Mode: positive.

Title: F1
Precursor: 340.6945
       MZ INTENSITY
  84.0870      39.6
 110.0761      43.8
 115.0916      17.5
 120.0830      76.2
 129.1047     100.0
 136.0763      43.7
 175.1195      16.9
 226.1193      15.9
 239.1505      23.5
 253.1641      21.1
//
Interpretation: By mass alone: 136.0763 C8H10NO+. No confident formula. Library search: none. Elutes at 2.8 min.

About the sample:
Sample origin: Mus musculus
Mass spectrometer: maXis 4G
Preparation in this study: Samples extracted with methanol-water (7:3) with sulfadimethoxine internal standard; reverse phase C18 LC-MS on a maXis qTOF, positive electrospray.
Run details: extract: methanol-water (7:3); material: stomach; treatment: taurocholic acid gavage
Project: Bile acids gavage experiment
Tags: bile acids, mice
